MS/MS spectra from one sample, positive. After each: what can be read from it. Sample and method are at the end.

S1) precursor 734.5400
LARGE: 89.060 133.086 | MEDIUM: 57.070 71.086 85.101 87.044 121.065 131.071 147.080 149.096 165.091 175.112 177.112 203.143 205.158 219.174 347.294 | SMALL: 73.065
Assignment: Ranked ion formulas (unconfirmed): C39H76NO11+ (97% of fragment height). Assuming C39H76NO11+: fragments: 347.294 C23H39O2+, 219.174 C15H23O+, 205.158 C14H21O+, 203.143 C14H19O+, 175.112 C12H15O+, 165.091 C10H13O2+, 149.096 C10H13O+, 147.080 C10H11O+, 131.071 C6H11O3+, 121.065 C8H9O+, 87.044 C4H7O2+, 85.101 C6H13+, 73.065 C4H9O+, 71.086 C5H11+, 57.070 C4H9+. It comes off at 474 s.

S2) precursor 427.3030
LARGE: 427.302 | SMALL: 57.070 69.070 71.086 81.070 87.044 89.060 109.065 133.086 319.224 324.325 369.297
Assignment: C22H44NaO6+; most likely C22H44O6 as [M+Na]+. No structure assigned. Another ion of the same compound would help confirm this. Confidence 0.86. It comes off at 475 s.
Annotated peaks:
- 427.302 precursor
- 369.297 C20H42NaO4+ loss of C2H2O2
- 109.065 C7H9O+
- 87.044 C4H7O2+
- 81.070 C6H9+
- 71.086 C5H11+
- 69.070 C5H9+
- 57.070 C4H9+

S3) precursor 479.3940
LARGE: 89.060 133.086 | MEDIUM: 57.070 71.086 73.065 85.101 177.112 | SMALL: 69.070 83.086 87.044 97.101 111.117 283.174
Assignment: Tentatively 3,6,9,12,15,18-Hexaoxadotriacontan-1-ol, CCCCCCCCCCCCCCOCCOCCOCCOCCOCCOCCO or a related isomer (C26H54O7, [M+H]+). Class: Organooxygen compounds. Confidence 0.67. It comes off at 475 s.
Structure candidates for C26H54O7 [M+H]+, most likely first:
- 3,6,9,12,15,18-Hexaoxadotriacontan-1-ol, CCCCCCCCCCCCCCOCCOCCOCCOCCOCCOCCO: 67%
- other: 33%
Annotated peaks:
- 85.101 C6H13+
- 73.065 C4H9O+
- 71.086 C5H11+
- 57.070 C4H9+

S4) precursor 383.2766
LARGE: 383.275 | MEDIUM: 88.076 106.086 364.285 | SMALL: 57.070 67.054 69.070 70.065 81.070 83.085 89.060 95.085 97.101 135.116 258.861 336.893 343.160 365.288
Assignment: Low-mass fragments fit 135.116 C10H15+, 106.086 C4H12NO2+, 97.101 C7H13+, 95.085 C7H11+, 89.060 C4H9O2+, 88.076 C4H10NO+, 83.085 C6H11+, 81.070 C6H9+, 70.065 C4H8N+, 69.070 C5H9+, 67.054 C5H7+, 57.070 C4H9+. It comes off at 476 s.

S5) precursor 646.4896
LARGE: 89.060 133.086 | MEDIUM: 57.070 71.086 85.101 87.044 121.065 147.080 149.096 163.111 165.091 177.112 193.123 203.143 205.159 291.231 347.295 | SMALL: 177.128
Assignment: Ranked ion formulas (unconfirmed): C35H68NO9+ (100% of fragment height). Top candidate: [M+NH4]+ of C35H64O9. Assuming C35H68NO9+: fragments: 347.295 C23H39O2+, 291.231 C19H31O2+, 205.159 C14H21O+, 203.143 C14H19O+, 193.123 C12H17O2+, 177.128 C12H17O+, 165.091 C10H13O2+, 163.111 C11H15O+, 149.096 C10H13O+, 147.080 C10H11O+, 121.065 C8H9O+, 87.044 C4H7O2+, 85.101 C6H13+, 71.086 C5H11+, 57.070 C4H9+. It comes off at 476 s.

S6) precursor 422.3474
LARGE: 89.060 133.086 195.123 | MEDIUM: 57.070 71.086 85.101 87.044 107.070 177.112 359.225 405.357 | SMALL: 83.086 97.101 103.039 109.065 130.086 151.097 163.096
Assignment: C22H48NO6+; most likely C22H44O6 as [M+NH4]+. No structure assigned. Confidence 0.84. It comes off at 476 s.
Annotated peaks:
- 195.123 C8H19O5+
- 151.097 C6H15O4+
- 107.070 C4H11O3+
- 87.044 C4H7O2+
- 85.101 C6H13+
- 71.086 C5H11+
- 57.070 C4H9+

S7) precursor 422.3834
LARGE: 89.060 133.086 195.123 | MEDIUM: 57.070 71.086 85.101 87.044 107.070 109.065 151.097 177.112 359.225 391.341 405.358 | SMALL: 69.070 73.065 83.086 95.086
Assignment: Tentatively 2-[2-[2-(2-pentadecoxyethoxy)ethoxy]ethoxy]ethanol, CCCCCCCCCCCCCCCOCCOCCOCCOCCO or a related isomer (C23H48O5, [M+NH4]+). Class: Organooxygen compounds. Confidence 0.68. It comes off at 478 s.
Structure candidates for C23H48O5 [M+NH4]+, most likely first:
- 2-[2-[2-(2-pentadecoxyethoxy)ethoxy]ethoxy]ethanol, CCCCCCCCCCCCCCCOCCOCCOCCOCCO: 68%
- other: 32%
Annotated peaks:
- 405.358 C23H49O5+ loss of NH3
- 391.341 C22H47O5+ loss of CH5N
- 195.123 C8H19O5+
- 151.097 C6H15O4+
- 109.065 C7H9O+
- 107.070 C4H11O3+
- 87.044 C4H7O2+
- 85.101 C6H13+
- 83.086 C6H11+
- 73.065 C4H9O+
- 71.086 C5H11+
- 69.070 C5H9+
- 57.070 C4H9+

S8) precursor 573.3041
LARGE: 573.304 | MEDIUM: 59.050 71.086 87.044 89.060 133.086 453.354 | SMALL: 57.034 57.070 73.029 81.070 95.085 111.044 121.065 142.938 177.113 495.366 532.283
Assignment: Low-mass fragments fit 121.065 C8H9O+, 111.044 C6H7O2+, 95.085 C7H11+, 89.060 C4H9O2+, 87.044 C4H7O2+, 81.070 C6H9+, 73.029 C3H5O2+, 71.086 C5H11+, 59.050 C3H7O+, 57.070 C4H9+, 57.034 C3H5O+. Possible markers: 89.060 (polyethylene glycol unit). It comes off at 478 s.

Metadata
Organism: Mus musculus
Instrument: Q Exactive
Health: healthy
Method: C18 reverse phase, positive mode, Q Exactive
Extract: methanol-water (4:1)
Strain: C57BL/6N
Treatment: control (no sleep deprivation)
Material: serum
Study: ONR Primary - plasma
Keywords: sleep, GNPS, plasma, metabolomics
